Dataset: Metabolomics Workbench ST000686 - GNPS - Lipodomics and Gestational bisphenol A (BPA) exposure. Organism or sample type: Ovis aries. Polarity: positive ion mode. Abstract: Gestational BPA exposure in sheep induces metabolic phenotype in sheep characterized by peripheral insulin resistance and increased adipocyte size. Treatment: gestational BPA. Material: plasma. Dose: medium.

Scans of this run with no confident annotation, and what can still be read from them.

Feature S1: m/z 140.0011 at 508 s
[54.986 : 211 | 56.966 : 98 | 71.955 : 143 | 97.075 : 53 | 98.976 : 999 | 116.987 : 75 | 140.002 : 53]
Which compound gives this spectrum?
Likely inorganic or metal-containing ion. Confidence 0.80.

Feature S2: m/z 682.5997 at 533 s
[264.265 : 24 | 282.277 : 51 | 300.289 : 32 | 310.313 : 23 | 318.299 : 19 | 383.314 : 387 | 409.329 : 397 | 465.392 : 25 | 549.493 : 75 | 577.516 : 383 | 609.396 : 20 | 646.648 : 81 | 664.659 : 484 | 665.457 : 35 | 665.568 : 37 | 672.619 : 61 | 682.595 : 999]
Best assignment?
Composition C41H80NO6+; not identified further. Class: Glycerolipids. Confidence 0.99.
Assigned peaks: 282.277 C18H36NO+; 300.289 C18H38NO2+; 318.299 C18H40NO3+; 383.314 C23H43O4+; 409.329 C25H45O4+; 465.392 C29H53O4+; 577.516 C37H69O4+; 665.568 C41H77O6+ loss of NH3; 682.595 precursor

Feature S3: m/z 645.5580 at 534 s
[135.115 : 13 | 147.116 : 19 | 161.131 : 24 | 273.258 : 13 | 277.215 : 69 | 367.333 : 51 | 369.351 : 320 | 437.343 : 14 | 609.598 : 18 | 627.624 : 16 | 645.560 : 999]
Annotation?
A weak lead: CE 18:4, C45H72O2, [M+H]+. Confidence 0.58.
Assigned peaks: 135.115 C10H15+; 147.116 C11H15+; 273.258 C20H33+; 277.215 C18H29O2+; 367.333 C27H43+; 369.351 C27H45+; 645.560 precursor

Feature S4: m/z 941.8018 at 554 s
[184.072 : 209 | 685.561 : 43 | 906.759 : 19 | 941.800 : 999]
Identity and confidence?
Tentative composition C55H110N2O7P+. Confidence 0.59.
Assigned peaks: 184.072 C5H15NO4P+; 685.561 C39H78N2O5P+; 906.759 C55H105NO6P+ loss of H2O + NH3; 941.800 precursor
Ranked candidates for C55H109N2O7P [M+H]+: CCCCCCCCCCCC=CC(OC(=O)CCCCCCCCCCCCCCC)C(COP(=O)([O-])OCC[N+](C)(C)C)NC(=O)CCCCCCCCCCCCCCCCC (7%); CCCCCCCCCCCCCC=CC(OC(=O)CCCCCCCCCCCCCCC)C(COP(=O)([O-])OCC[N+](C)(C)C)NC(=O)CCCCCCCCCCCCCCC (4%); other (89%)

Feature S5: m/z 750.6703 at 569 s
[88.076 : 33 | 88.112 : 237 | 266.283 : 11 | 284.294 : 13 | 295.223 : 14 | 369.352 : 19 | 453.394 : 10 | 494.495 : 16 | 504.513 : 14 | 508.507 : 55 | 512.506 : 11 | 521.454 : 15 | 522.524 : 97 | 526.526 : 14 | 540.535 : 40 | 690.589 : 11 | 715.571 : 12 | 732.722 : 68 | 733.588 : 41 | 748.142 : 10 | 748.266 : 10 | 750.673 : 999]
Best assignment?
Tentative composition C50H88NO3+. Confidence 0.59.
Assigned peaks: 266.283 C18H36N+; 284.294 C18H38NO+; 369.352 C27H45+; 504.513 C34H66NO+; 508.507 C33H66NO2+; 522.524 C34H68NO2+; 540.535 C34H70NO3+; 750.673 precursor

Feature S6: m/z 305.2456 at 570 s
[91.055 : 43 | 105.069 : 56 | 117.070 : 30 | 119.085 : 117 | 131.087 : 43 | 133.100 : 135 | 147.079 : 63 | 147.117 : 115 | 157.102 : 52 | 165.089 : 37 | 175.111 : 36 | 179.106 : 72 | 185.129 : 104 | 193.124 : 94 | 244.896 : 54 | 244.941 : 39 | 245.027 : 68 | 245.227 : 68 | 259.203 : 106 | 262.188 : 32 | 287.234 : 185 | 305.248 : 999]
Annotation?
Losses from the precursor: H2O to 287.234, C2H6O to 259.203. Small ions: 147.117 C11H15+, 133.100 C10H13+, 119.085 C9H11+, 117.070 C9H9+, 91.055 C7H7+. No confident formula. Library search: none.

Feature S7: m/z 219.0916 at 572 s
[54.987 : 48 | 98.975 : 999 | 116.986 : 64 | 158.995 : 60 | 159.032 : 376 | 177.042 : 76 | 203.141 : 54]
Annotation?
Likely metal adduct ion. Confidence 0.71.

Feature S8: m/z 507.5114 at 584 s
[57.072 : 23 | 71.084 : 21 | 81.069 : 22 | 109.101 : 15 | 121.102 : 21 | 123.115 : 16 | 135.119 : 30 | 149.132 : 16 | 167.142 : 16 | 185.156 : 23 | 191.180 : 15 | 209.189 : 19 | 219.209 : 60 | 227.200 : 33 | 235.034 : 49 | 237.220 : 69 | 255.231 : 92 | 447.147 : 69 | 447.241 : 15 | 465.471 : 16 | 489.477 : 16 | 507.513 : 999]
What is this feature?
Small ions: 149.132 C11H17+, 109.101 C8H13+, 81.069 C6H9+. No confident formula. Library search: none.

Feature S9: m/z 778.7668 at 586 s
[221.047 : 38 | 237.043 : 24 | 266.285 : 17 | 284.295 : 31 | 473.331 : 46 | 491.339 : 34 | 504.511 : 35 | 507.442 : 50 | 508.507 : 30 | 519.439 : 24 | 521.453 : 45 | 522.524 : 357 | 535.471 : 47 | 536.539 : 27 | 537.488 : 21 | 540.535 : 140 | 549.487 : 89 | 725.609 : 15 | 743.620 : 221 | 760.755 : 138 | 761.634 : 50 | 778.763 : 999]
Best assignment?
Tentative composition C50H100NO4+. Confidence 0.67.
Assigned peaks: 266.285 C18H36N+; 284.295 C18H38NO+; 504.511 C34H66NO+; 508.507 C33H66NO2+; 522.524 C34H68NO2+; 536.539 C35H70NO2+; 537.488 C34H65O4+; 540.535 C34H70NO3+; 760.755 C50H98NO3+ loss of H2O; 778.763 precursor
Ranked candidates for C50H99NO4 [M+H]+: CCCCCCCCCCCCCCCC(=O)NC(COC(=O)CCCCCCCCCCCCCCC)C(O)CCCCCCCCCCCCCCC (in silico) (12%); other (88%)

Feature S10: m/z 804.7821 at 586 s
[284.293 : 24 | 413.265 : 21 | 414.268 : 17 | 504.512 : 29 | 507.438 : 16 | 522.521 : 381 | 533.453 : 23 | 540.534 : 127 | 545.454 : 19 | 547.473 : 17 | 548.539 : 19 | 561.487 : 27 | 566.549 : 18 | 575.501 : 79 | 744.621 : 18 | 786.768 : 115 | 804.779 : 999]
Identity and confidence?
Tentative composition C52H102NO4+. Confidence 0.53.
Assigned peaks: 284.293 C18H38NO+; 504.512 C34H66NO+; 507.438 C32H59O4+; 522.521 C34H68NO2+; 540.534 C34H70NO3+; 548.539 C36H70NO2+; 566.549 C36H72NO3+; 786.768 C52H100NO3+ loss of H2O; 804.779 precursor
Ranked candidates for C52H101NO4 [M+H]+: CCCCCCCCC=CCCCCCCCC(=O)OCC(NC(=O)CCCCCCCCCCCCCCC)C(O)CCCCCCCCCCCCCCC (in silico) (14%); other (86%)

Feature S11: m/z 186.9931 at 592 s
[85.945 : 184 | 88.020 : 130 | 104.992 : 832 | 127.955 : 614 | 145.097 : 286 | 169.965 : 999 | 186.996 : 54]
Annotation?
Losses from the precursor: NH3 to 169.965. No confident formula. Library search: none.

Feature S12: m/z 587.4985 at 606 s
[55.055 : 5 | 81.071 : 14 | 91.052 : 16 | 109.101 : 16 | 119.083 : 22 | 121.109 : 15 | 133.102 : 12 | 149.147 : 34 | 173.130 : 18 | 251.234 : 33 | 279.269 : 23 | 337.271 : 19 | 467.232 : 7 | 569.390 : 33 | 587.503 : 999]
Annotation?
Small ions: 133.102 C10H13+, 109.101 C8H13+. No confident formula. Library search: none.

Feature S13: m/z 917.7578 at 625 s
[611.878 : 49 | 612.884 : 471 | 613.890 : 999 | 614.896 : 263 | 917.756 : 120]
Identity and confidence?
Tentative composition C58H102NaO6+. Another ion of the same compound would help confirm this. Some main peaks are unassigned, so the spectrum may be mixed.

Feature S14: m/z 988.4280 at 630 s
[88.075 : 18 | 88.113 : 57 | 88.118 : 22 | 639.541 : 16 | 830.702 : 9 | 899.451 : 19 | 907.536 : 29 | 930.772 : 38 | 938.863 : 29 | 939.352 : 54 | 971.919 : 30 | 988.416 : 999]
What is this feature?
Small ions: 88.113 C5H14N+, 88.075 C4H10NO+. No confident formula. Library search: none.

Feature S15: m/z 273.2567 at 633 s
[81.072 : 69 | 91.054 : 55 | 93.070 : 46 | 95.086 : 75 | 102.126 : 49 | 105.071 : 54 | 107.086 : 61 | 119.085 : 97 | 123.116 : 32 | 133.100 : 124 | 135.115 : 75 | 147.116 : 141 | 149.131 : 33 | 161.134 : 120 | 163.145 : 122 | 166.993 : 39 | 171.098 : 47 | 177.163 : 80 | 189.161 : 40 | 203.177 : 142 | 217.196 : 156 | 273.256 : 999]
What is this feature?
Small ions: 149.131 C11H17+, 147.116 C11H15+, 123.116 C9H15+, 119.085 C9H11+, 93.070 C7H9+, 91.054 C7H7+. No confident formula. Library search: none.

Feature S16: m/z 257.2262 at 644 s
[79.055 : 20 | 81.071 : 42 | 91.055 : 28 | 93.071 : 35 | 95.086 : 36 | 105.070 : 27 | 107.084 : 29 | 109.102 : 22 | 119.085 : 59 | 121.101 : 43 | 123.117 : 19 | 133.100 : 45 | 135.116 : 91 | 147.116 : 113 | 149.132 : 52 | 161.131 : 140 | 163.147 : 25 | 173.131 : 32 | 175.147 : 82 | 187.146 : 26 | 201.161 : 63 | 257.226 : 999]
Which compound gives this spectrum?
Composition C19H29+; not identified further. Class: Steroids and steroid derivatives. Confidence 1.00.
Assigned peaks: 79.055 C6H7+; 95.086 C7H11+; 105.070 C8H9+; 107.084 C8H11+; 119.085 C9H11+; 121.101 C9H13+; 123.117 C9H15+; 133.100 C10H13+; 135.116 C10H15+; 147.116 C11H15+; 149.132 C11H17+; 163.147 C12H19+ loss of C7H10; 175.147 C13H19+ loss of C6H10; 187.146 C14H19+ loss of C5H10; 257.226 precursor
Ranked candidates: Androstane-3,17-diol, CC12CCC3C(CCC4CC(O)CCC43C)C1CCC2O as [M+H-2H2O]+ (17%); CC12CCCC1C1CC=C3CC(O)CCC3(C)C1CC2 as [M+H-H2O]+ (9%); CC12CCCC=C1CCC1C2CCC2(C)C(O)CCC12 as [M+H-H2O]+ (9%); other (65%)

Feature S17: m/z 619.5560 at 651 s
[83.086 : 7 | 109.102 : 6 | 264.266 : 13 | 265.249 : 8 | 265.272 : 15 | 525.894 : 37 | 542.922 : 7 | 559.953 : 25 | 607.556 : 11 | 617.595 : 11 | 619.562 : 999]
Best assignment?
Small ions: 109.102 C8H13+, 83.086 C6H11+. No confident formula. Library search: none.

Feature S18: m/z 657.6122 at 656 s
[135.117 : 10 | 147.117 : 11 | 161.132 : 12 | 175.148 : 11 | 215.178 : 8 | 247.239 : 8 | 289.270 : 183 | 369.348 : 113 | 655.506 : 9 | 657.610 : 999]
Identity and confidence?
Small ions: 161.132 C12H17+, 147.117 C11H15+, 135.117 C10H15+. No confident formula. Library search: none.

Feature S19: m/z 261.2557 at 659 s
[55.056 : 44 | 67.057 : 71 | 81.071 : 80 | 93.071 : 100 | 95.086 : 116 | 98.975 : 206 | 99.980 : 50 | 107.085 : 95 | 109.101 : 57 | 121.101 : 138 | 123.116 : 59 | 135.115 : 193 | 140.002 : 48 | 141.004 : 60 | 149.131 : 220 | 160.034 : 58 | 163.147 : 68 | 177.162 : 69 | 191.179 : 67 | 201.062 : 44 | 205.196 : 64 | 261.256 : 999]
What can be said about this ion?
Tentative composition C19H33+. Confidence 0.80.
Assigned peaks: 95.086 C7H11+; 107.085 C8H11+; 109.101 C8H13+; 121.101 C9H13+; 123.116 C9H15+; 135.115 C10H15+; 149.131 C11H17+; 163.147 C12H19+ loss of C7H14; 177.162 C13H21+ loss of C6H12; 191.179 C14H23+ loss of C5H10; 261.256 precursor

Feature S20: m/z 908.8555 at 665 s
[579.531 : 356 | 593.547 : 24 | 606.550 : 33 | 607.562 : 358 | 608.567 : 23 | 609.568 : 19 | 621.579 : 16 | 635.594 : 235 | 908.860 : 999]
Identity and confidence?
Tentative composition C57H112NO6+.

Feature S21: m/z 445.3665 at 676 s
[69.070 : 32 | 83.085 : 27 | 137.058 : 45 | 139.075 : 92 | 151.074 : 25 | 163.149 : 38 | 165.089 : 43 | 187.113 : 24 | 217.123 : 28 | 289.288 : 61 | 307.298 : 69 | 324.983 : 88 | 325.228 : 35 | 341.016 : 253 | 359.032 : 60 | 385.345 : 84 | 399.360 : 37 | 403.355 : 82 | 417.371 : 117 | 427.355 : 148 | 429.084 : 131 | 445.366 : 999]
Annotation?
Likely siloxane background ion. Confidence 0.95.

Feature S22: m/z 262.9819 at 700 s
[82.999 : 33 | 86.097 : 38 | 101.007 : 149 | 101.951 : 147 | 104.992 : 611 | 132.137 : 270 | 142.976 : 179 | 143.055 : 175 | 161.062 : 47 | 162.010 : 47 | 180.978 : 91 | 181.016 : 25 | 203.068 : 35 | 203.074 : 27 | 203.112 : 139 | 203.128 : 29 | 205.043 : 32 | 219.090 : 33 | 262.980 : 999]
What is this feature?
No confident formula. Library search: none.

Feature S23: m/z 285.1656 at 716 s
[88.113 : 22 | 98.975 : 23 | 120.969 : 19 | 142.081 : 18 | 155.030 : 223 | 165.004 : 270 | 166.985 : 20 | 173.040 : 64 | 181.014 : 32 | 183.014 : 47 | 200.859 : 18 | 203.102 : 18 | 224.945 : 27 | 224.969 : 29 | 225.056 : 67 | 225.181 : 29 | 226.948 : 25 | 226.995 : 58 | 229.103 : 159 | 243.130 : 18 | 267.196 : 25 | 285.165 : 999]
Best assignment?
Losses from the precursor: C4H8 to 229.103. Small ions: 88.113 C5H14N+. No confident formula. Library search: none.
